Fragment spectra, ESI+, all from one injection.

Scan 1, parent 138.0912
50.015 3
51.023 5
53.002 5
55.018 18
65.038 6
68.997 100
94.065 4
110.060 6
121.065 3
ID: Ion formula C8H12NO+; adduct and structure open. Much of the strong signal is not assigned to this ion.

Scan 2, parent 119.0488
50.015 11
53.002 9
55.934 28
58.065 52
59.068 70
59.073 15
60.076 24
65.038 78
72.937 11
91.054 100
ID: Ion formula C8H7O+; adduct and structure open. Possibly formed in the source.

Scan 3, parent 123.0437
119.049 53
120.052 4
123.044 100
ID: Ion formula C7H7O2+; adduct and structure open. Possibly formed in the source.

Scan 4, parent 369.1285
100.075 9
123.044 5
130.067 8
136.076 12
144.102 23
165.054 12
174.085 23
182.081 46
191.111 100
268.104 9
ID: Fragments with one fitting formula: 136.076 C8H10NO+, 123.044 C7H7O2+, 100.075 C5H10NO+.

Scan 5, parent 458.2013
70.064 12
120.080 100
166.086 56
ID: Tentative composition C21H32NO10+. (p = 0.84).
Peak assignments: 70.064: C4H8N+ | 120.080: C8H10N+ | 166.086: C9H12NO2+

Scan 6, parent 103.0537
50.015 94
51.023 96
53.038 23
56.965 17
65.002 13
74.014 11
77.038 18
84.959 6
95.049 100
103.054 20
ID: Ion formula C8H7+; adduct and structure open. (p = 0.98).
Peak assignments: 50.015: C4H2+• | 51.023: C4H3+ loss of C4H4 | 53.038: C4H5+ loss of C4H2 | 77.038: C6H5+ loss of C2H2 | 103.054: precursor

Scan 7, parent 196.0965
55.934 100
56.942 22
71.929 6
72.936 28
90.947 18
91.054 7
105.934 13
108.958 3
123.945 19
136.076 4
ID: Tentative composition C10H14NO3+. Much of the strong signal is not assigned to this ion.

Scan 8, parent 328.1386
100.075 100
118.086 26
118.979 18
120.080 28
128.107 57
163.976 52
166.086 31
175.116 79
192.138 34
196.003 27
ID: Ion formula C15H22NO7+; adduct and structure open. A better scan would help confirm this. (p = 0.92).
Peak assignments: 100.075: C5H10NO+ | 118.086: C5H12NO2+ | 120.080: C8H10N+ | 128.107: C7H14NO+ | 166.086: C9H12NO2+ | 192.138: C12H18NO+

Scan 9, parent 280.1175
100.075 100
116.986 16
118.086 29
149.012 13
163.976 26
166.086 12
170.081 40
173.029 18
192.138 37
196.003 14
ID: C14H18NO5+; most likely C14H17NO5 as [M+H]+. No structure assigned. (p = 0.80).
Peak assignments: 100.075: C5H10NO+ | 118.086: C5H12NO2+ | 166.086: C9H12NO2+ | 170.081: C8H12NO3+ | 192.138: C12H18NO+ loss of C2O4

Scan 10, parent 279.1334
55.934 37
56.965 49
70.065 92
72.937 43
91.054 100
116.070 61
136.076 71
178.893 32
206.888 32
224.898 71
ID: [M+H]+ of C14H18N2O4; probably tyrosyl-proline, NC(Cc1ccc(O)cc1)C(=O)N1CCCC1C(=O)O or a near isomer. Much of the strong signal is not assigned to this ion.

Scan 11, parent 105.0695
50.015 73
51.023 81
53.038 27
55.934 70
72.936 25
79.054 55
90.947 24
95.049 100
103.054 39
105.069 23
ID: Ion formula C8H9+; adduct and structure open.

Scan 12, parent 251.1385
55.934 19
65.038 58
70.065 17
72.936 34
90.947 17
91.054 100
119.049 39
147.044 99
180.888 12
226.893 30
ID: C13H19N2O3+; most likely C13H18N2O3 as [M+H]+. No structure assigned. (p = 0.84).
Possible structures for C13H18N2O3 [M+H]+ (probability): 1-Coumaroyl-2-hydroxyputrescine, NCCC(O)CNC(=O)C=Cc1ccc(O)cc1 0.11 | NCC(O)CCNC(=O)C=Cc1ccc(O)cc1 (in silico) 0.05 | something else 0.84
Peak assignments: 65.038: C5H5+ | 70.065: C4H8N+ | 91.054: C7H7+ | 119.049: C8H7O+ | 147.044: C9H7O2+

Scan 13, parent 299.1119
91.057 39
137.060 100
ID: Tentative composition C14H19O7+. (p = 0.82).
Peak assignments: 137.060: C8H9O2+

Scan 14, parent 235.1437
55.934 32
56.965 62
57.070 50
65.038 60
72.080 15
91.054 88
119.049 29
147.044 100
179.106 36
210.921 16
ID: Tentatively Coumaroyl putrescin, NCCCCNC(=O)C=Cc1ccc(O)cc1 (C13H18N2O2, [M+H]+). Likely class: Cinnamic acids and derivatives. (p = 0.59).
Possible structures for C13H18N2O2 [M+H]+ (probability): Coumaroyl putrescin, NCCCCNC(=O)C=Cc1ccc(O)cc1 0.59 | something else 0.41
Peak assignments: 57.070: C4H9+ | 65.038: C5H5+ | 72.080: C4H10N+ | 91.054: C7H7+ | 119.049: C8H7O+ | 147.044: C9H7O2+ loss of C4H12N2 | 179.106: C11H15O2+ loss of C2H4N2

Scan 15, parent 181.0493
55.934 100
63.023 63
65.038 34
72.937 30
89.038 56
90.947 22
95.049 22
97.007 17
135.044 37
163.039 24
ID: C9H9O4+; most likely C9H8O4 as [M+H]+. No structure assigned. (p = 0.75).
Peak assignments: 63.023: C5H3+ | 65.038: C5H5+ | 89.038: C7H5+ loss of C2H4O4 | 95.049: C6H7O+ loss of C3H2O3 | 135.044: C8H7O2+ loss of CH2O2 | 163.039: C9H7O3+ loss of H2O

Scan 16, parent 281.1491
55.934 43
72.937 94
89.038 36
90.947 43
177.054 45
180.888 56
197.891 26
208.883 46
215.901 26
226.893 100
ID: Ion formula C14H21N2O4+; adduct and structure open. A better scan would help confirm this. Much of the strong signal is not assigned to this ion.

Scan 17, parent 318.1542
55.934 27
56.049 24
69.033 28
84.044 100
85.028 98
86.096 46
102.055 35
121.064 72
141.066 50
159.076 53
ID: Tentative formulas, best first: C14H24NO7+ (82% of fragment height). If C14H24NO7+: assigned ions: 121.064 C8H9O+, 85.028 C4H5O2+, 69.033 C4H5O+.

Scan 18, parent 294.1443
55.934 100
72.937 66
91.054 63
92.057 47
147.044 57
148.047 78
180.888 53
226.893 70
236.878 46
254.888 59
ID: C14H20N3O4+; most likely C14H19N3O4 as [M+H]+. No structure assigned. Much of the strong signal is not assigned to this ion.

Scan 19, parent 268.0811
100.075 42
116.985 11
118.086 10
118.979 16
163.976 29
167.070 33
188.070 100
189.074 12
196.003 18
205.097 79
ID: Tentative composition C12H14NO6+. (p = 0.56).
Peak assignments: 100.075: C5H10NO+ | 167.070: C9H11O3+ | 188.070: C11H10NO2+ loss of CH4O4

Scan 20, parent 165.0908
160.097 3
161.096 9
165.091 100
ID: Tentative composition C10H13O2+. A better scan would help confirm this.

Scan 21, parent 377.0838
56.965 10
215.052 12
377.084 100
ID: [M+Na]+ of C16H18O9; probably Chlorogenic Acid, O=C(C=Cc1ccc(O)c(O)c1)OC1CC(O)(C(=O)O)CC(O)C1O or a near isomer. A better scan would help confirm this. (p = 0.86).
Possible structures for C16H18O9 [M+Na]+ (probability): Chlorogenic Acid, O=C(C=Cc1ccc(O)c(O)c1)OC1CC(O)(C(=O)O)CC(O)C1O 0.46 | Cryptochlorogenic acid, O=C(C=Cc1ccc(O)c(O)c1)OC1C(O)CC(O)(C(=O)O)CC1O 0.11 | 1-Caffeoylquinic acid, O=C(C=Cc1ccc(O)c(O)c1)OC1(C(=O)O)CC(O)C(O)C(O)C1 0.07 | O=C(C=Cc1ccc(O)c(O)c1)OC(=O)C1(O)CC(O)C(O)C(O)C1 0.05 | O=C(C=Cc1cc(O)cc(O)c1)OC1CC(O)(C(=O)O)CC(O)C1O 0.04 | something else 0.27
Peak assignments: 215.052: C7H12NaO6+ | 377.084: precursor

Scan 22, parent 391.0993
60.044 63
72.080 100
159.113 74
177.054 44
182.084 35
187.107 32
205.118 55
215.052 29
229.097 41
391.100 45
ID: Ion formula C17H20NaO9+; adduct and structure open. Another ion of the same compound would help confirm this.

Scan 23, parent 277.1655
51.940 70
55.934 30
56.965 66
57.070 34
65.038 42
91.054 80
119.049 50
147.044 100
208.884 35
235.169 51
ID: Tentatively Coumaroyl agmatine, NC(N)=NCCCCNC(=O)C=Cc1ccc(O)cc1 (C14H20N4O2, [M+H]+). Likely class: Cinnamic acids and derivatives. (p = 0.69).
Possible structures for C14H20N4O2 [M+H]+ (probability): Coumaroyl agmatine, NC(N)=NCCCCNC(=O)C=Cc1ccc(O)cc1 0.69 | something else 0.31
Peak assignments: 57.070: C4H9+ | 65.038: C5H5+ | 91.054: C7H7+ | 119.049: C8H7O+ | 147.044: C9H7O2+

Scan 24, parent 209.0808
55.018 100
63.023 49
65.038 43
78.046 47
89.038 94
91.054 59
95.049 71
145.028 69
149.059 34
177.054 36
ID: [M+H]+ of C11H12O4; probably Methyl ferulate, COC(=O)C=Cc1ccc(O)c(OC)c1 or a near isomer. (p = 0.73).
Possible structures for C11H12O4 [M+H]+ (probability): Methyl ferulate, COC(=O)C=Cc1ccc(O)c(OC)c1 0.35 | COC(=O)C1=CC2CC1C=C2C(=O)OC 0.04 | COC(=O)C1=CCC2C(C(=O)OC)=CC12 0.04 | something else 0.57
Peak assignments: 55.018: C3H3O+ | 63.023: C5H3+ | 65.038: C5H5+ | 78.046: C6H6+• | 89.038: C7H5+ | 91.054: C7H7+ | 95.049: C6H7O+ | 145.028: C9H5O2+ loss of C2H8O2 | 149.059: C9H9O2+ loss of C2H4O2 | 177.054: C10H9O3+ loss of CH4O

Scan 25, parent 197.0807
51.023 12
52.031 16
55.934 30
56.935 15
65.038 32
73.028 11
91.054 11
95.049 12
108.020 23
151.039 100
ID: C10H13O4+; most likely C10H12O4 as [M+H]+. No structure assigned. A better scan would help confirm this. (p = 0.89).
Possible structures for C10H12O4 [M+H]+ (probability): beta-Hydroxypropiovanillone, COc1cc(C(=O)CCO)ccc1O 0.21 | 3-hydroxy-1-(3-hydroxy-4-methoxyphenyl)propan-1-one, COc1ccc(C(=O)CCO)cc1O 0.05 | something else 0.74
Peak assignments: 51.023: C4H3+ | 65.038: C5H5+ | 73.028: C3H5O2+ | 91.054: C7H7+ | 95.049: C6H7O+ | 108.020: C6H4O2+• | 151.039: C8H7O3+ loss of C2H6O

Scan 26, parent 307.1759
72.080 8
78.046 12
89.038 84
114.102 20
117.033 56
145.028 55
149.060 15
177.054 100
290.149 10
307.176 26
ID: Likely Feruloyl agmatine, COc1cc(C=CC(=O)NCCCCNC(=N)N)ccc1O (C15H22N4O3, [M+H]+). Likely class: Cinnamic acids and derivatives. (p = 0.73).
Possible structures for C15H22N4O3 [M+H]+ (probability): Feruloyl agmatine, COc1cc(C=CC(=O)NCCCCNC(=N)N)ccc1O 0.73 | something else 0.27
Peak assignments: 72.080: C4H10N+ | 78.046: C6H6+• | 89.038: C7H5+ | 114.102: C5H12N3+ | 117.033: C8H5O+ | 145.028: C9H5O2+ | 149.060: C9H9O2+ | 177.054: C10H9O3+ feruloyl acylium | 290.149: C15H20N3O3+ loss of NH3 | 307.176: precursor

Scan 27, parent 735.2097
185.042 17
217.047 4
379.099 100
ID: Ion formula C32H40NaO18+; adduct and structure open. (p = 1.00).
Peak assignments: 185.042: C6H10NaO5+ | 379.099: C16H20NaO9+

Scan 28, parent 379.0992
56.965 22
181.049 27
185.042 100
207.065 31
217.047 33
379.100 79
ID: C16H20NaO9+; most likely C16H20O9 as [M+Na]+. No structure assigned. (p = 0.83).
Possible structures for C16H20O9 [M+Na]+ (probability): COc1cc(C=CC(=O)O)ccc1OC1OC(CO)C(O)C(O)C1O 0.27 | COc1ccc(C=CC(=O)O)cc1OC1OC(CO)C(O)C(O)C1O 0.08 | Feruloyl Hexoside, COc1cc(C=CC(=O)OC2OC(CO)C(O)C(O)C2O)ccc1O 0.08 | something else 0.57
Peak assignments: 181.049: C9H9O4+ | 185.042: C6H10NaO5+ | 207.065: C11H11O4+ | 217.047: C10H10NaO4+ | 379.100: precursor

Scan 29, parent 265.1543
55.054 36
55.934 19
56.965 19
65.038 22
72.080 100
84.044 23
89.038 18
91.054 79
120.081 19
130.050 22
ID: [M+H]+ of C14H20N2O3; a weak lead is Valylphenylalanine, CC(C)C(N)C(=O)NC(Cc1ccccc1)C(=O)O or something close to it. Likely class: Carboxylic acids and derivatives. (p = 0.58).
Possible structures for C14H20N2O3 [M+H]+ (probability): Valylphenylalanine, CC(C)C(N)C(=O)NC(Cc1ccccc1)C(=O)O 0.29 | CC(C)C(NC(=O)CNCc1ccccc1)C(=O)O 0.05 | something else 0.66
Peak assignments: 55.054: C4H7+ | 65.038: C5H5+ | 72.080: C4H10N+ | 84.044: C4H6NO+ | 89.038: C7H5+ | 91.054: C7H7+ | 120.081: C8H10N+ | 130.050: C5H8NO3+

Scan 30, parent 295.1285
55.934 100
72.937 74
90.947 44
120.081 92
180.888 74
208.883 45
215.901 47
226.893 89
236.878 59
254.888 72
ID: Ion formula C14H19N2O5+; adduct and structure open. A better scan would help confirm this. Much of the strong signal is not assigned to this ion.

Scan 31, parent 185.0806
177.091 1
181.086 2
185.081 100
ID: Ion formula C9H13O4+; adduct and structure open. A better scan would help confirm this.

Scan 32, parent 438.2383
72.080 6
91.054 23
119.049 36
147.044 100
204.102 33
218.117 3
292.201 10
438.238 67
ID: Tentatively Dicoumaroyl Spermidine, O=C(C=Cc1ccc(O)cc1)NCCCCNCCCNC(=O)C=Cc1ccc(O)cc1 (C25H31N3O4, [M+H]+). (p = 0.52).
Possible structures for C25H31N3O4 [M+H]+ (probability): Dicoumaroyl Spermidine, O=C(C=Cc1ccc(O)cc1)NCCCCNCCCNC(=O)C=Cc1ccc(O)cc1 0.52 | O=C1CC(c2ccc(O)cc2)NCCCN(C(=O)C=Cc2ccc(O)cc2)CCCCN1 0.09 | O=C1CC(c2ccc(O)cc2)NCCCCN(C(=O)C=Cc2ccc(O)cc2)CCCN1 (in silico) 0.03 | something else 0.36
Peak assignments: 72.080: C4H10N+ | 91.054: C7H7+ | 119.049: C8H7O+ | 147.044: C9H7O2+ | 204.102: C12H14NO2+ | 292.201: C16H26N3O2+ | 438.238: precursor

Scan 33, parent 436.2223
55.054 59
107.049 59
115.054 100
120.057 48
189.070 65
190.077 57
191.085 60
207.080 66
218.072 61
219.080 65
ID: C25H30N3O4+; most likely C25H29N3O4 as [M+H]+. No structure assigned. (p = 0.74).
Possible structures for C25H29N3O4 [M+H]+ (probability): Cadabicine, O=C1C=Cc2ccc(O)c(c2)Oc2ccc(cc2)C=CC(=O)NCCCNCCCCN1 0.10 | something else 0.90
Peak assignments: 55.054: C4H7+ | 107.049: C7H7O+ | 115.054: C9H7+ | 120.057: C8H8O+• | 189.070: C15H9+ | 190.077: C15H10+• | 191.085: C15H11+ | 207.080: C15H11O+ | 218.072: C16H10O+• | 219.080: C16H11O+

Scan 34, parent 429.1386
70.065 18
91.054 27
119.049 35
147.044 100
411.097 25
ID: Fragments with one fitting formula: 91.054 C7H7+, 70.065 C4H8N+. Often a marker: 91.054 (benzyl or tropylium), 70.065 (proline immonium); isomers are possible.
